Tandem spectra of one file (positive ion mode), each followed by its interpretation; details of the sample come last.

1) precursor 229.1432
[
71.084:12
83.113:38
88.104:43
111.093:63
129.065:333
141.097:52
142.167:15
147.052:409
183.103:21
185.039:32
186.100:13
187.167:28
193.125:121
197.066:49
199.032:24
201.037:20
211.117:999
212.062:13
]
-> Ion formula probably C12H21O4+. A better scan would help confirm this. Some main peaks are unassigned, so the spectrum may be mixed. Elutes at 526 s.

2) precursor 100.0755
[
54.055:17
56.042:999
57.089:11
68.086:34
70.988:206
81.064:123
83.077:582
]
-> Ion formula probably C5H10NO+. A better scan would help confirm this. Some main peaks are unassigned, so the spectrum may be mixed. Elutes at 526 s.

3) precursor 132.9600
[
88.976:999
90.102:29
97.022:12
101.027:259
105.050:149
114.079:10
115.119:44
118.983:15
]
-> Reads as inorganic or metal-containing ion. A better scan would help confirm this. Confidence 0.78. Elutes at 526 s.

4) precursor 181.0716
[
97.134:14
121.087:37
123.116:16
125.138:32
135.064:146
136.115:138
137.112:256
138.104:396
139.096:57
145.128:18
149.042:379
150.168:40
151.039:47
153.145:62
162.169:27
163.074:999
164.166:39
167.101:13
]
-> The ion is C7H9N4O2+. A better scan would help confirm this. Some main peaks are unassigned, so the spectrum may be mixed. Elutes at 527 s.

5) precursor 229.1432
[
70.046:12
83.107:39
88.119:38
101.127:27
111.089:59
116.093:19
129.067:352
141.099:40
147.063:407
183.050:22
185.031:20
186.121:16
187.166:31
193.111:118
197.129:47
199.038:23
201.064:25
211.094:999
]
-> The ion is C12H21O4+. A better scan would help confirm this. Some main peaks are unassigned, so the spectrum may be mixed. Elutes at 527 s.

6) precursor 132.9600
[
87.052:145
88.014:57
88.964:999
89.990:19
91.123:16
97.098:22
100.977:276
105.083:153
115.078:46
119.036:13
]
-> Reads as inorganic or metal-containing ion. A better scan would help confirm this. Confidence 0.78. Elutes at 527 s.

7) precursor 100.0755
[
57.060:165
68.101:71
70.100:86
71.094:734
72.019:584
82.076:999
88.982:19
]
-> Ion formula probably C5H10NO+. Some main peaks are unassigned, so the spectrum may be mixed. Elutes at 527 s.

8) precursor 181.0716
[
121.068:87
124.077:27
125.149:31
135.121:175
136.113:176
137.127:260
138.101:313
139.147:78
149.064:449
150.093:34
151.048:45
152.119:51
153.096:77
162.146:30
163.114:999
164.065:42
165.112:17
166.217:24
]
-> The ion is C7H9N4O2+. A better scan would help confirm this. Some main peaks are unassigned, so the spectrum may be mixed. Elutes at 528 s.

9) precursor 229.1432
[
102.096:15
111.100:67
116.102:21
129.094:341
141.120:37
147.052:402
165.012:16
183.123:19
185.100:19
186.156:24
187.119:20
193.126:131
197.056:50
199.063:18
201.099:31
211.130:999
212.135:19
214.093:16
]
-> Ion formula probably C12H21O4+. Elutes at 528 s.

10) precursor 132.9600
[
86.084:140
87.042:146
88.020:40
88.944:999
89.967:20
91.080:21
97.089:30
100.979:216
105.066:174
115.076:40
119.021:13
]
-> Reads as inorganic or metal-containing ion. A better scan would help confirm this. Confidence 0.78. Elutes at 528 s.

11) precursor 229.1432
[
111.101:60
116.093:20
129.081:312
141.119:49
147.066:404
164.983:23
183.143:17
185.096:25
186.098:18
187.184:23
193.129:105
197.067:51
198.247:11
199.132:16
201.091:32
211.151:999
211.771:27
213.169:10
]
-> The ion is C12H21O4+. A better scan would help confirm this. Some main peaks are unassigned, so the spectrum may be mixed. Elutes at 529 s.

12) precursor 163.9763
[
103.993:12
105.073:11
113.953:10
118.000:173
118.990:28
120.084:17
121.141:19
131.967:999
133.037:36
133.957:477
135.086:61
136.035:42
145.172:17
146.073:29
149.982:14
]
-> Reads as inorganic or metal-containing ion. A better scan would help confirm this. Confidence 0.68. Elutes at 529 s.

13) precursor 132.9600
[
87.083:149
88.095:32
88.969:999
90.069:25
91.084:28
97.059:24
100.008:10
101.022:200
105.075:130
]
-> Reads as inorganic or metal-containing ion. A better scan would help confirm this. Confidence 0.78. Elutes at 529 s.

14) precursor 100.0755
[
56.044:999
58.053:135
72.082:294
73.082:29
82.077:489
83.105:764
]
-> Ion formula probably C5H10NO+. Some main peaks are unassigned, so the spectrum may be mixed. Elutes at 529 s.

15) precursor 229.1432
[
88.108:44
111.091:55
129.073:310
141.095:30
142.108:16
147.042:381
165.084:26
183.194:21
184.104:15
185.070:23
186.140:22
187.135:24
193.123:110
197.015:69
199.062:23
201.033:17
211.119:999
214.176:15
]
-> The ion is C12H21O4+. A better scan would help confirm this. Some main peaks are unassigned, so the spectrum may be mixed. Elutes at 530 s.

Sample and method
Sample origin: Homo sapiens
Instrument: LTQ Orbitrap Velos (Thermo Scientific)
Study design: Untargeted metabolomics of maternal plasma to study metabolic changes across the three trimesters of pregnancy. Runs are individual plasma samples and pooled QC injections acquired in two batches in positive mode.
Material: maternal plasma
Study: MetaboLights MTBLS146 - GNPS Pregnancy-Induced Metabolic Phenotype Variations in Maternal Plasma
